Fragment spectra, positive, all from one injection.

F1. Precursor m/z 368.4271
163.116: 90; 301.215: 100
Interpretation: Tentative composition C25H54N+. A better scan would help confirm this. Observed at 8.4 min.

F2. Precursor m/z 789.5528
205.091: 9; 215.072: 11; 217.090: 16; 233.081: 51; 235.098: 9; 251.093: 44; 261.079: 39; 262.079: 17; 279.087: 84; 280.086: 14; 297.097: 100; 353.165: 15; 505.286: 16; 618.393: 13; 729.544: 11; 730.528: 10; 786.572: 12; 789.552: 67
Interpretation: Tentative composition C46H77O10+. Observed at 8.4 min.
Annotated peaks: 215.072 C13H11O3+; 233.081 C13H13O4+; 235.098 C13H15O4+; 251.093 C13H15O5+; 261.079 C7H17O10+; 279.087 C14H15O6+; 297.097 C14H17O7+; 789.552 C46H77O10+ (precursor)

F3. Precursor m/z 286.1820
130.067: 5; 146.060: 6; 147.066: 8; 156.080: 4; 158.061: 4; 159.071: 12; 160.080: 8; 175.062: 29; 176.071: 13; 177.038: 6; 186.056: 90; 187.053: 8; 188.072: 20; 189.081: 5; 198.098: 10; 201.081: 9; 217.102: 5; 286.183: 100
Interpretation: Ion C18H24NO2+, likely [M+H]+ of C18H23NO2; structure open. Observed at 8.5 min.
Annotated peaks: 146.060 C9H8NO+; 156.080 C11H10N+; 158.061 C10H8NO+; 176.071 C10H10NO2+; 186.056 C11H8NO2+; 188.072 C11H10NO2+ (loss of C7H14); 286.183 C18H24NO2+ (precursor)
Candidates for C18H23NO2 [M+H]+, with the chance of each: 1-hydroxy-2-(non-1-en-1-yl)quinolin-4-one, CCCCCCCC=Cc1cc(=O)c2ccccc2n1O (15%); other (85%)

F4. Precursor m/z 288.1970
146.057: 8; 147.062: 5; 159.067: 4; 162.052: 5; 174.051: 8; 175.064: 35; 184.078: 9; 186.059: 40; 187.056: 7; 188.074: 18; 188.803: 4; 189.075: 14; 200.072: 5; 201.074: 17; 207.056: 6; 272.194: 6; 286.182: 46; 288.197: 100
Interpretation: Tentative composition C18H26NO2+. A better scan would help confirm this. Observed at 8.5 min.

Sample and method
Organism: Pseudomonas aeruginosa
Instrument: microTOF LC
Study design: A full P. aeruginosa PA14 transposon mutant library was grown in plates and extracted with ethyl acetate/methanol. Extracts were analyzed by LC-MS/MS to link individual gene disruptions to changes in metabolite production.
Strain: PA14
Extract: ethyl acetate/methanol
Genotype: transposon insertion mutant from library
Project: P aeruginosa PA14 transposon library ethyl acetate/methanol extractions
Tags: proteomics
